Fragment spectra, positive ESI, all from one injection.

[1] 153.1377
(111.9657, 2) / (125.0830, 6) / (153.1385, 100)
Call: Ion formula probably C9H17N2+. This scan alone may not settle the call. Retention time: 14.4 min.

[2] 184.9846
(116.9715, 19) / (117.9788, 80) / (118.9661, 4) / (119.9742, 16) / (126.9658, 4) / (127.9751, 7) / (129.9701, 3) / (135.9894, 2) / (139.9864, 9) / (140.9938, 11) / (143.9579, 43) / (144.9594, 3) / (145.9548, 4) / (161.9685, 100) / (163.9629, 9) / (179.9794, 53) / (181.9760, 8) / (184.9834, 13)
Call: Reads as inorganic or metal-containing ion. Estimated probability 0.80. Retention time: 14.7 min.

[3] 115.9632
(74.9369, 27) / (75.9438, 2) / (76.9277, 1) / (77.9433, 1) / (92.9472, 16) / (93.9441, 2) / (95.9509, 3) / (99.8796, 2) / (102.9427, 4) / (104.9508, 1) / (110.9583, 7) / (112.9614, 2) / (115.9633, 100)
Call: Reads as inorganic or metal-containing ion. Estimated probability 0.80. Retention time: 14.7 min.

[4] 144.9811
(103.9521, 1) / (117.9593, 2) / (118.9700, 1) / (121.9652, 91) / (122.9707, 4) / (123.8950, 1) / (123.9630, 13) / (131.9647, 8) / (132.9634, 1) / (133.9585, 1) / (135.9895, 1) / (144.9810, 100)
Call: Reads as inorganic or metal-containing ion. Estimated probability 0.80. Retention time: 14.4 min.

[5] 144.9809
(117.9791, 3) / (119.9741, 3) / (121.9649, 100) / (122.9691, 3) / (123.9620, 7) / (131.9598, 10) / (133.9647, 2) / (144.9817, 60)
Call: Reads as inorganic or metal-containing ion. Estimated probability 0.80. Retention time: 13.8 min.

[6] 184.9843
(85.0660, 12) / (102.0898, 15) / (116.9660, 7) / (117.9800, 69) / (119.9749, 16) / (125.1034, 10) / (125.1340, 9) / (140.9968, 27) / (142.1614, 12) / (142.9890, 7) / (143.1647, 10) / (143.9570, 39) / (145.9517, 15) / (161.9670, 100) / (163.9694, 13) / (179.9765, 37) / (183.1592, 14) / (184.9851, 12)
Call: Reads as inorganic or metal-containing ion. Estimated probability 0.80. Retention time: 14.6 min.

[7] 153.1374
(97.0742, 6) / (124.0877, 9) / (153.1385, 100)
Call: Ion formula probably C9H17N2+. This scan alone may not settle the call. Retention time: 13.8 min.

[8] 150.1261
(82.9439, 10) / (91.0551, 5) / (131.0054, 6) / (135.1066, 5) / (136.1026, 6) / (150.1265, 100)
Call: Ion formula probably C10H16N+. This scan alone may not settle the call. Retention time: 14.4 min.

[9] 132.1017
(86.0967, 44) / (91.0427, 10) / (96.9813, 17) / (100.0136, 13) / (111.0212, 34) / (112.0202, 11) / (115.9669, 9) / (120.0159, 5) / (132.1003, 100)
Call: Ion C6H14NO2+, likely [M+H]+ of C6H13NO2; structure open. Retention time: 13.9 min.

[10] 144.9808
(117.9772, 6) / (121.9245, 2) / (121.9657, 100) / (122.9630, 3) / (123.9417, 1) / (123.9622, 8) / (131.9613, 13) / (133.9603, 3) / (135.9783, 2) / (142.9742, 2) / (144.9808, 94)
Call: Reads as inorganic or metal-containing ion. Estimated probability 0.80. Retention time: 14.4 min.

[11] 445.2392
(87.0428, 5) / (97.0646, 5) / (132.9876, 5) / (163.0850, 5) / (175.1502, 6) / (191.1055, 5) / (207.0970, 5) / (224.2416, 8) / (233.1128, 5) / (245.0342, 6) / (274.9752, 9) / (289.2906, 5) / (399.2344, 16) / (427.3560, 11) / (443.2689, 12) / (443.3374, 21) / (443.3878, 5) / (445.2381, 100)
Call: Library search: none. No formula scored well. Precursor loses CH2O2 to 399.2344. Small ions: 97.0646 C6H9O+, 87.0428 C4H7O2+. Retention time: 14.2 min.

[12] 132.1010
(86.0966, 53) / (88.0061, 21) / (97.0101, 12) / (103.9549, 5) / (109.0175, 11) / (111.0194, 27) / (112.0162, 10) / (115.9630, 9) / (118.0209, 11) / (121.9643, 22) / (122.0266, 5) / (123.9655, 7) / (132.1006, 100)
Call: Ion C6H14NO2+, likely [M+H]+ of C6H13NO2; structure open. Retention time: 13.8 min.

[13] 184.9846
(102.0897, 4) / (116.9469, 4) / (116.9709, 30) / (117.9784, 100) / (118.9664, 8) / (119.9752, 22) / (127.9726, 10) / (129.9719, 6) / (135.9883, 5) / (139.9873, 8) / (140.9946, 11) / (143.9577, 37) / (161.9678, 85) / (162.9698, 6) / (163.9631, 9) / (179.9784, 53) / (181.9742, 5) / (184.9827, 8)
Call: Reads as inorganic or metal-containing ion. Estimated probability 0.80. Retention time: 14.7 min.

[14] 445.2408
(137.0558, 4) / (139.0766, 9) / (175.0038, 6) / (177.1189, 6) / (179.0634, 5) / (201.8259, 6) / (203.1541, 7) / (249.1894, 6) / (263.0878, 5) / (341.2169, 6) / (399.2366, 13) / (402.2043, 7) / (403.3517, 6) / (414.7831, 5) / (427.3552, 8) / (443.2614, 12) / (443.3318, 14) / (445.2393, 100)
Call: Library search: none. No formula scored well. Precursor loses CH2O2 to 399.2366. Retention time: 13.9 min.

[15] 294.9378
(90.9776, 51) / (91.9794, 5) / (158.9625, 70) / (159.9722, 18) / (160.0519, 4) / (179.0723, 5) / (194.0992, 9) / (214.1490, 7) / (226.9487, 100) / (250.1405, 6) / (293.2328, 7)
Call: Likely salt cluster ion: C4O4F6Na3+. Estimated probability 0.97. Retention time: 14.6 min.

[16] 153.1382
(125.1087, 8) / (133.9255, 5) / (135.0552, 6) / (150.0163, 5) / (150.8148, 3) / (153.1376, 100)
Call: Composition C9H17N2+; not identified further. Retention time: 14.3 min.

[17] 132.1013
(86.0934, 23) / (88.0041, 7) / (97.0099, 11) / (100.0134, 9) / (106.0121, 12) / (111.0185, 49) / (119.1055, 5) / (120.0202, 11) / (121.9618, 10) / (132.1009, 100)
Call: Composition C6H14NO2+; not identified further. Retention time: 13.8 min.

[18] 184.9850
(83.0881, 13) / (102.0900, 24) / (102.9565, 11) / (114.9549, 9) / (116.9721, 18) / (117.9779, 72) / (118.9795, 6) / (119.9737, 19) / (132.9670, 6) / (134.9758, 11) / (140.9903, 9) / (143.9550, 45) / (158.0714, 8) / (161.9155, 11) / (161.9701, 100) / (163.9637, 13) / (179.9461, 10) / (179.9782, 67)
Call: Reads as inorganic or metal-containing ion. Estimated probability 0.80. Retention time: 14.5 min.

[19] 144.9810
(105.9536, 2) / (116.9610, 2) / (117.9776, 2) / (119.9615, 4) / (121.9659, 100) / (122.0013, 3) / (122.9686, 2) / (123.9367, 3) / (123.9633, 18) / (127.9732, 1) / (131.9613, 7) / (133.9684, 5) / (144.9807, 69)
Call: Reads as inorganic or metal-containing ion. Estimated probability 0.80. Retention time: 14.3 min.

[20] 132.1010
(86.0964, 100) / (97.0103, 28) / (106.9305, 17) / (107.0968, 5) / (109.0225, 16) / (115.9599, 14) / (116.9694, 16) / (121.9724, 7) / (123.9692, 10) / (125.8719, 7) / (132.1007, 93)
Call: Composition C6H14NO2+; not identified further. This scan alone may not settle the call. Retention time: 14.0 min.

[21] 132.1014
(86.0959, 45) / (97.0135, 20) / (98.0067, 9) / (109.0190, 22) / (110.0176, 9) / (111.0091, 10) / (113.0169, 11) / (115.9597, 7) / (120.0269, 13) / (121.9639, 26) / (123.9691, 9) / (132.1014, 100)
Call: Ion C6H14NO2+, likely [M+H]+ of C6H13NO2; structure open. Retention time: 14.0 min.

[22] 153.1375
(113.1059, 6) "C6H13N2+ loss of C3H4" / (124.0877, 6) / (153.1385, 100) "C9H17N2+ (precursor)"
Call: Ion formula probably C9H17N2+. This scan alone may not settle the call. Estimated probability 0.76. Retention time: 14.0 min.

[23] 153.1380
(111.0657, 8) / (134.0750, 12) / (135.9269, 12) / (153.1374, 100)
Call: Ion formula probably C9H17N2+. Retention time: 13.9 min.

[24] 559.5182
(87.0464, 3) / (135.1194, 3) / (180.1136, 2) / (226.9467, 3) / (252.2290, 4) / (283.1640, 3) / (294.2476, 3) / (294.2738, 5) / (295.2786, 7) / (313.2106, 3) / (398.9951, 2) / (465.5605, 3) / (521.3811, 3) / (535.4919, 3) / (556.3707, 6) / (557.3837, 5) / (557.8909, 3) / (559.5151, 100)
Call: Ion formula probably C34H68N2NaO2+. Another ion of the same compound would help confirm this. Retention time: 14.4 min.

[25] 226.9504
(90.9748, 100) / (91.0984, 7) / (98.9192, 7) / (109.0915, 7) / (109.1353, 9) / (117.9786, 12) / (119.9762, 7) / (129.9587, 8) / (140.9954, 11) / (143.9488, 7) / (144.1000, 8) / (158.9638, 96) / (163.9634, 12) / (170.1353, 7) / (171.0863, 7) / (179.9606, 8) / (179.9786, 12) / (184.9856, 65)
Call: Reads as inorganic or metal-containing ion. Estimated probability 0.80. Retention time: 14.6 min.

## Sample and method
Sample origin: Mus musculus
Instrument: Bruker impact HD (Q-TOF)
Preparation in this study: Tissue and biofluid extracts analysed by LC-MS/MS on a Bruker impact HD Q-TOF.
Sample metadata: material: feces; treatment: poly(I:C) (maternal immune stimulation); time: embryonic day 17.5
Data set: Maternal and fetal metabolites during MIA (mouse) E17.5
Keywords: Microbiome, pregnancy, fetomaternal
